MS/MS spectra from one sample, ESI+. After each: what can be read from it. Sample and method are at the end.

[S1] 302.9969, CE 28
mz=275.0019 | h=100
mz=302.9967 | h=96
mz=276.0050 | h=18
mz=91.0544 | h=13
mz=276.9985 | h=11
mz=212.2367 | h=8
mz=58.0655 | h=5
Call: Ranked ion formulas (unconfirmed): C10H12BrN2O4+ (score 0.26, explains 61%); C16H9Cl2O2+ (score 0.16, explains 52%). Mass differences fit CO to 275.0019. Small ions: 91.0544 C7H7+, 58.0655 C3H8N+.

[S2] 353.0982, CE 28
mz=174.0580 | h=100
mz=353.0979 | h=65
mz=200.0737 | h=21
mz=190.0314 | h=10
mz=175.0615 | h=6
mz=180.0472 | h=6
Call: Tentatively CCOC(=O)C1CSC(C2CSC(c3ccccc3O)=N2)N1C or a related isomer (C16H20N2O3S2, [M+H]+). Class: Carboxylic acids and derivatives. Confidence 0.51.
Peak formulas, by exact mass: m/z 174.0580 C7H12NO2S+ (loss of C9H9NOS) | m/z 180.0472 C9H10NOS+ (loss of C7H11NO2S) | m/z 190.0314 C10H8NOS+ (loss of C6H13NO2S) | m/z 200.0737 C9H14NO2S+ (loss of C7H7NOS) | m/z 353.0979 C16H21N2O3S2+ precursor
Chance of each structure for C16H20N2O3S2 [M+H]+: CCOC(=O)C1CSC(C2CSC(c3ccccc3O)=N2)N1C (0.27) | Watasemycin B, CC1SC(c2ccccc2O)=NC1C1SCC(C)(C(=O)O)N1C (0.09) | COC(=O)C1(C)CSC(C2CSC(c3ccccc3O)=N2)N1C (in silico) (0.07) | not listed (0.57)

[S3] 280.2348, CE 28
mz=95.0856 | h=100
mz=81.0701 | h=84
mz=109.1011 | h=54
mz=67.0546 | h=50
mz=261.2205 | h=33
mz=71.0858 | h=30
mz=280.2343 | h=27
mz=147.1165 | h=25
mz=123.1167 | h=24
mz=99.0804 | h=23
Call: The ion is C18H31O2+. Class: Fatty Acyls. The selected precursor is its M+1 isotope peak. Confidence 0.98.

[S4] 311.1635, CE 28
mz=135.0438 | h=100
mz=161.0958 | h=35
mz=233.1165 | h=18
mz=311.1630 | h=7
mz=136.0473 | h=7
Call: [M+H]+ of C20H22O3; probably Avobenzone, COc1ccc(C(=O)CC(=O)c2ccc(C(C)(C)C)cc2)cc1 or a near isomer. Class: Linear 1,3-diarylpropanoids. Confidence 0.79.
Peak formulas, by exact mass: m/z 135.0438 C8H7O2+ (loss of C12H16O) | m/z 161.0958 C11H13O+ (loss of C9H10O2) | m/z 233.1165 C14H17O3+ (loss of C6H6) | m/z 311.1630 C20H23O3+ precursor
Chance of each structure for C20H22O3 [M+H]+: Avobenzone, COc1ccc(C(=O)CC(=O)c2ccc(C(C)(C)C)cc2)cc1 (0.30) | not listed (0.70)

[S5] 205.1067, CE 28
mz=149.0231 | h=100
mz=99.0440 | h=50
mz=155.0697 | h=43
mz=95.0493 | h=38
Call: Ion formula probably C9H17O5+. Confidence 0.62.
Peak formulas, by exact mass: m/z 95.0493 C6H7O+ (loss of C3H10O4) | m/z 99.0440 C5H7O2+ (loss of C4H10O3) | m/z 155.0697 C8H11O3+ (loss of CH6O2)

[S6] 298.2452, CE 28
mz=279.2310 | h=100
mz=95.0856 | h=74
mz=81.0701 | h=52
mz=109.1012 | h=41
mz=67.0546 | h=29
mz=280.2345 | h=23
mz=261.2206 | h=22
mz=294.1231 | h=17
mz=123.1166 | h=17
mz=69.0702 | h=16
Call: The ion is C18H33O3+. The selected precursor is its M+1 isotope peak. Confidence 0.96.

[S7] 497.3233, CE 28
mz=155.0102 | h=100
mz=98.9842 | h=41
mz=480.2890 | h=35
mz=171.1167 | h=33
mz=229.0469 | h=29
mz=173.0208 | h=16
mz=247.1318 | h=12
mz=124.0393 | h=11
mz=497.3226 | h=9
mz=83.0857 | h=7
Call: A weak lead: LPG O-18:1, C24H49O8P, [M+H]+. Confidence 0.53.
Peak formulas, by exact mass: m/z 83.0857 C6H11+ | m/z 98.9842 H4O4P+ | m/z 155.0102 C3H8O5P+ | m/z 171.1167 C13H15+ | m/z 173.0208 C3H10O6P+ | m/z 229.0469 C6H14O7P+ | m/z 247.1318 C15H19O3+ | m/z 497.3226 C24H50O8P+ precursor

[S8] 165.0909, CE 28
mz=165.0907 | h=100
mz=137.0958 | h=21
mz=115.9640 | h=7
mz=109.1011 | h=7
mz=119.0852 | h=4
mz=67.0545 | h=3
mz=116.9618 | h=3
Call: Ion formula probably C10H13O2+. Possibly formed in the source. Confidence 0.80.
Peak formulas, by exact mass: m/z 67.0545 C5H7+ (loss of C5H6O2) | m/z 109.1011 C8H13+ (loss of C2O2) | m/z 119.0852 C9H11+ (loss of CH2O2) | m/z 137.0958 C9H13O+ (loss of CO) | m/z 165.0907 C10H13O2+ precursor

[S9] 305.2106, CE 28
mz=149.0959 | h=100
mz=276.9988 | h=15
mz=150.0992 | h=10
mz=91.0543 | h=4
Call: Likely formula C19H28O3 ([M+H]+, ion C19H29O3+). Confidence 0.85.
Peak formulas, by exact mass: m/z 91.0543 C7H7+ | m/z 149.0959 C10H13O+ (loss of C9H16O2)

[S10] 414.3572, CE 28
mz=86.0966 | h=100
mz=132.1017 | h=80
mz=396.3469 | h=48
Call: The ion is C24H48NO4+. Class: Carboxylic acids and derivatives. Confidence 1.00.
Peak formulas, by exact mass: m/z 86.0966 C5H12N+ | m/z 132.1017 C6H14NO2+ | m/z 396.3469 C24H46NO3+ (loss of H2O)

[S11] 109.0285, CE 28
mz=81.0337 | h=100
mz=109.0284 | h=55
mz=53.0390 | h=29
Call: The ion is C6H5O2+. Confidence 0.99.
Peak formulas, by exact mass: m/z 53.0390 C4H5+ (loss of C2O2) | m/z 81.0337 C5H5O+ (loss of CO) | m/z 109.0284 C6H5O2+ precursor

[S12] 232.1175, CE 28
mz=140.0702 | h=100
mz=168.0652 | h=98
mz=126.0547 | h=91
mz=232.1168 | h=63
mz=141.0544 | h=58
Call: Likely formula C10H17NO5 ([M+H]+, ion C10H18NO5+). Confidence 0.78.
Peak formulas, by exact mass: m/z 126.0547 C6H8NO2+ (loss of C4H10O3) | m/z 140.0702 C7H10NO2+ (loss of C3H8O3) | m/z 141.0544 C7H9O3+ (loss of C3H9NO2) | m/z 168.0652 C8H10NO3+ (loss of C2H8O2) | m/z 232.1168 C10H18NO5+ precursor
Chance of each structure for C10H17NO5 [M+H]+: dimethyl (2S)-6-methoxypiperidine-1,2-dicarboxylate, COC(=O)C1CCCC(OC)N1C(=O)OC (0.12) | methyl 2-[3-(1,1-dimethoxyethyl)-4-oxoazetidin-2-yl]acetate, COC(=O)CC1NC(=O)C1C(C)(OC)OC (0.04) | not listed (0.84)

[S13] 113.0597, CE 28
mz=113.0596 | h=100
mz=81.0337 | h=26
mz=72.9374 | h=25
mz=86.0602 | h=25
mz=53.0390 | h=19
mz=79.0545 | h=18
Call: Likely formula C6H8O2 ([M+H]+, ion C6H9O2+).

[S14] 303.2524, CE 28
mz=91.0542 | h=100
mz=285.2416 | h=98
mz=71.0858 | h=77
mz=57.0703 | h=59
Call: A weak lead: MG 14:0, C17H34O4, [M+H]+. Confidence 0.52.
Peak formulas, by exact mass: m/z 57.0703 C4H9+ | m/z 71.0858 C5H11+ | m/z 91.0542 C7H7+ | m/z 285.2416 C17H33O3+ (loss of H2O)

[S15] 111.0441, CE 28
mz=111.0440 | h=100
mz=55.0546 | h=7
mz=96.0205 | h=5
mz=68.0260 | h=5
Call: Ion formula probably C6H7O2+. Confidence 0.81.
Peak formulas, by exact mass: m/z 55.0546 C4H7+ (loss of C2O2) | m/z 96.0205 C5H4O2+• | m/z 111.0440 C6H7O2+ precursor

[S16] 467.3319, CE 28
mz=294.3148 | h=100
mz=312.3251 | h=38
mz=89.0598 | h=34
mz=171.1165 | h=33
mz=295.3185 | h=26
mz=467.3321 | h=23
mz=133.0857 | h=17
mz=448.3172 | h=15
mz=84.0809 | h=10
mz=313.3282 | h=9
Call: Ion formula probably C23H49NO6P+. The selected precursor is its M+1 isotope peak. Confidence 0.69.

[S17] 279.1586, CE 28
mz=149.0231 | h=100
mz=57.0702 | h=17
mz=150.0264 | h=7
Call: Tentatively Dibutyl phthalate, CCCCOC(=O)c1ccccc1C(=O)OCCCC or a related isomer (C16H22O4, [M+H]+). Class: Benzene and substituted derivatives. Confidence 0.55.
Peak formulas, by exact mass: m/z 57.0702 C4H9+ | m/z 149.0231 C8H5O3+ (loss of C8H18O)
Chance of each structure for C16H22O4 [M+H]+: Dibutyl phthalate, CCCCOC(=O)c1ccccc1C(=O)OCCCC (0.55) | Diisobutyl phthalate, CC(C)COC(=O)c1ccccc1C(=O)OCC(C)C (0.11) | not listed (0.34)

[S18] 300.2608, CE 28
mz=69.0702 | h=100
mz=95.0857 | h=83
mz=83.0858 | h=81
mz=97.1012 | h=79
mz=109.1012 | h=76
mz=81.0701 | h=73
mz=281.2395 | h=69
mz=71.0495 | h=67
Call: The ion is C18H35O3+. The selected precursor is its M+1 isotope peak. Confidence 0.98.

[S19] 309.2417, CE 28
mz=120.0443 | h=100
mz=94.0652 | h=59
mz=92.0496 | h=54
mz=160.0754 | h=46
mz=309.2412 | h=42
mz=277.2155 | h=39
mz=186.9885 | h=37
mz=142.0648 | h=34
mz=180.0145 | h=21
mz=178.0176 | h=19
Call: The ion is C19H33O3+. Another ion of the same compound would help confirm this.

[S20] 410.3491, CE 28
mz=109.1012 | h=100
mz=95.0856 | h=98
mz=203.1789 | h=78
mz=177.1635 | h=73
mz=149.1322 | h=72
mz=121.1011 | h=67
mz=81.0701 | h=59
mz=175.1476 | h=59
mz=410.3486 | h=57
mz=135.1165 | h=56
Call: The ion is C29H45O+. The selected precursor is its M+1 isotope peak. Confidence 0.94.

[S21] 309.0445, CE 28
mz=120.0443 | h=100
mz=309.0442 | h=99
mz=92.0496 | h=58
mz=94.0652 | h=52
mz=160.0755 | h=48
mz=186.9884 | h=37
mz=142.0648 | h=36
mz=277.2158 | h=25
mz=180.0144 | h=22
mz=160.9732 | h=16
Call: Small ions: 94.0652 C6H8N+, 92.0496 C6H6N+.

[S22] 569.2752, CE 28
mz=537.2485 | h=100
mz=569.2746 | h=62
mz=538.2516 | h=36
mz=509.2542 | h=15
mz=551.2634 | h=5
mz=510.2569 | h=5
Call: Mass differences fit CH4O to 537.2485, C2H4O2 to 509.2542.

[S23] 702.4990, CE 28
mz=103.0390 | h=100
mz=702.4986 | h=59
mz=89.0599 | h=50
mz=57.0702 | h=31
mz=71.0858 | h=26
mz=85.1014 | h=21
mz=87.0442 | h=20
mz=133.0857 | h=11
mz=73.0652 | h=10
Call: Tentatively CCCCCCCCCCCCOCCOCCOCCOCCOCCOCCOCCOCCOCCOCCOCC(=O)O or a related isomer (C34H68O13, [M+NH4]+). Confidence 0.53.
Peak formulas, by exact mass: m/z 57.0702 C4H9+ | m/z 71.0858 C5H11+ | m/z 73.0652 C4H9O+ | m/z 85.1014 C6H13+ | m/z 87.0442 C4H7O2+ | m/z 89.0599 C4H9O2+ | m/z 103.0390 C4H7O3+ | m/z 133.0857 C6H13O3+ | m/z 702.4986 C34H72NO13+ precursor
Chance of each structure for C34H68O13 [M+NH4]+: CCCCCCCCCCCCOCCOCCOCCOCCOCCOCCOCCOCCOCCOCCOCC(=O)O (0.53) | not listed (0.47)

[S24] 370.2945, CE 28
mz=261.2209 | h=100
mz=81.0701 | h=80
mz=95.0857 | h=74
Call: The ion is C21H40NO4+. Confidence 0.99.
Peak formulas, by exact mass: m/z 81.0701 C6H9+ | m/z 95.0857 C7H11+ | m/z 261.2209 C18H29O+ (loss of C3H11NO3)

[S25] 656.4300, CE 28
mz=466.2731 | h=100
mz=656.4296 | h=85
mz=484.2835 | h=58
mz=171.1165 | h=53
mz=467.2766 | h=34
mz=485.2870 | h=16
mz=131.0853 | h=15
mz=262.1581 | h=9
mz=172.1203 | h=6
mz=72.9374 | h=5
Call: Small ions: 171.1165 C13H15+, 131.0853 C10H11+.

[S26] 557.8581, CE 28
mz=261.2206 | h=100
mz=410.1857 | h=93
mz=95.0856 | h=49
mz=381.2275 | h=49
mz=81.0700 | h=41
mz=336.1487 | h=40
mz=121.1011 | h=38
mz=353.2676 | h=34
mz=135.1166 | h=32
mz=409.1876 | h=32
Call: Small ions: 135.1166 C10H15+, 121.1011 C9H13+, 95.0856 C7H11+, 81.0700 C6H9+.

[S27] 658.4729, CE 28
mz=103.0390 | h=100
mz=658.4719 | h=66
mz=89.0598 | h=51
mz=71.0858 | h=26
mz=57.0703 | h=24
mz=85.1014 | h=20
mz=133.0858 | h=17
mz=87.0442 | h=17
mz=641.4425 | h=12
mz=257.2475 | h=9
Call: Tentatively CCCCCCCCCCCCOCCOCCOCCOCCOCCOCCOCCOCCOCCOCC(=O)O or a related isomer (C32H64O12, [M+NH4]+). Class: Carboxylic acids and derivatives. Confidence 0.69.
Peak formulas, by exact mass: m/z 57.0703 C4H9+ | m/z 71.0858 C5H11+ | m/z 85.1014 C6H13+ | m/z 87.0442 C4H7O2+ | m/z 89.0598 C4H9O2+ | m/z 103.0390 C4H7O3+ | m/z 133.0858 C6H13O3+ | m/z 257.2475 C16H33O2+ | m/z 658.4719 C32H68NO12+ precursor
Chance of each structure for C32H64O12 [M+NH4]+: CCCCCCCCCCCCOCCOCCOCCOCCOCCOCCOCCOCCOCCOCC(=O)O (0.69) | not listed (0.31)

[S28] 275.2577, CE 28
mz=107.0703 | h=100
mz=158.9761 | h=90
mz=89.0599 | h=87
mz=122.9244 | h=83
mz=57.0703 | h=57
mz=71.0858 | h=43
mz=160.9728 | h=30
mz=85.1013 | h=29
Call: Tentatively 2-(2-dodecoxyethoxy)ethanol, CCCCCCCCCCCCOCCOCCO or a related isomer (C16H34O3, [M+H]+). Class: Organooxygen compounds. Confidence 0.65.
Peak formulas, by exact mass: m/z 57.0703 C4H9+ | m/z 71.0858 C5H11+ | m/z 85.1013 C6H13+ (loss of C10H22O3) | m/z 107.0703 C4H11O3+ (loss of C12H24)
Chance of each structure for C16H34O3 [M+H]+: 2-(2-dodecoxyethoxy)ethanol, CCCCCCCCCCCCOCCOCCO (0.65) | not listed (0.35)

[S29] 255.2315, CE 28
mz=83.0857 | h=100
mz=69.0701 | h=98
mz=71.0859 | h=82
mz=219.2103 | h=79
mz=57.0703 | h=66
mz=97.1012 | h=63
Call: Ion formula probably C16H31O2+. This spectrum alone may not be enough to confirm it. Confidence 0.67.
Peak formulas, by exact mass: m/z 57.0703 C4H9+ (loss of C12H22O2) | m/z 69.0701 C5H9+ (loss of C11H22O2) | m/z 71.0859 C5H11+ (loss of C11H20O2) | m/z 83.0857 C6H11+ (loss of C10H20O2) | m/z 97.1012 C7H13+ (loss of C9H18O2) | m/z 219.2103 C16H27+ (loss of 2 H2O)

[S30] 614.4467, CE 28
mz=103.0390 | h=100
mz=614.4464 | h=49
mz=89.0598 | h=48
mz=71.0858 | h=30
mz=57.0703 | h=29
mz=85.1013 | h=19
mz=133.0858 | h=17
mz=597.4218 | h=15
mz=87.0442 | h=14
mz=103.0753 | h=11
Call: [M+NH4]+ of C30H60O11; probably CCCCCCCCCCCCOCCOCCOCCOCCOCCOCCOCCOCCOCC(=O)O or a near isomer. Class: Carboxylic acids and derivatives. Confidence 0.72.
Peak formulas, by exact mass: m/z 57.0703 C4H9+ | m/z 71.0858 C5H11+ | m/z 85.1013 C6H13+ | m/z 87.0442 C4H7O2+ | m/z 89.0598 C4H9O2+ | m/z 103.0390 C4H7O3+ | m/z 103.0753 C5H11O2+ | m/z 133.0858 C6H13O3+ | m/z 597.4218 C30H61O11+ (loss of NH3) | m/z 614.4464 C30H64NO11+ precursor
Chance of each structure for C30H60O11 [M+NH4]+: CCCCCCCCCCCCOCCOCCOCCOCCOCCOCCOCCOCCOCC(=O)O (0.72) | not listed (0.28)

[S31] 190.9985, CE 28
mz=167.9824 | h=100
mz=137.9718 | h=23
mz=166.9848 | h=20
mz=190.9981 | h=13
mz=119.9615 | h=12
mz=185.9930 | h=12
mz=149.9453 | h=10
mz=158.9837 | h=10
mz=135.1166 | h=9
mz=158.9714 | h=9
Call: Likely inorganic or metal-containing ion. Confidence 0.80.

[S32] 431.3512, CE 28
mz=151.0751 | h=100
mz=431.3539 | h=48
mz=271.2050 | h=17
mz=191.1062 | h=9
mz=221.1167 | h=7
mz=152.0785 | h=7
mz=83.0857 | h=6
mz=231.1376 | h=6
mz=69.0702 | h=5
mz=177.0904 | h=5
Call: Likely formula C28H46O3 ([M+H]+, ion C28H47O3+). Class: Prenol lipids. Confidence 0.83.
Peak formulas, by exact mass: m/z 69.0702 C5H9+ | m/z 83.0857 C6H11+ | m/z 151.0751 C9H11O2+ | m/z 177.0904 C11H13O2+ | m/z 191.1062 C12H15O2+ | m/z 221.1167 C13H17O3+ | m/z 231.1376 C15H19O2+ | m/z 271.2050 C19H27O+ (loss of C9H20O2) | m/z 431.3539 C28H47O3+ precursor
Chance of each structure for C28H46O3 [M+H]+: Cc1c(O)cc2c(c1C)OC(C)(C(=O)CCC(C)CCCC(C)CCCC(C)C)CC2 (in silico) (0.08) | Cc1c(O)cc2c(c1C)OC(C)(CCCC(C)CCCC(C)CCCC(C)C)CC2=O (0.04) | not listed (0.88)

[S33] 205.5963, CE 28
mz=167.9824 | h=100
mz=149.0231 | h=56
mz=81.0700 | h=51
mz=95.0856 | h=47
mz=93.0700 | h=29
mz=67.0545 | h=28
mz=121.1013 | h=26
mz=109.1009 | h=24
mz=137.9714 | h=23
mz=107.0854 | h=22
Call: Unknown.

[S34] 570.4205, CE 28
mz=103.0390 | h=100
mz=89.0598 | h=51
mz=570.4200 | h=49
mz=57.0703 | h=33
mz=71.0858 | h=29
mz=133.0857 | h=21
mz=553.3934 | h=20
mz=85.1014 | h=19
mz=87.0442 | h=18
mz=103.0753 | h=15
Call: Tentatively CCCCCCCCCCCCOCCOCCOCCOCCOCCOCCOCCOCC(=O)O or a related isomer (C28H56O10, [M+NH4]+). Confidence 0.52.
Peak formulas, by exact mass: m/z 57.0703 C4H9+ | m/z 71.0858 C5H11+ | m/z 85.1014 C6H13+ | m/z 87.0442 C4H7O2+ | m/z 89.0598 C4H9O2+ | m/z 103.0390 C4H7O3+ | m/z 103.0753 C5H11O2+ | m/z 133.0857 C6H13O3+ | m/z 553.3934 C28H57O10+ (loss of NH3) | m/z 570.4200 C28H60NO10+ precursor
Chance of each structure for C28H56O10 [M+NH4]+: CCCCCCCCCCCCOCCOCCOCCOCCOCCOCCOCCOCC(=O)O (0.52) | not listed (0.48)
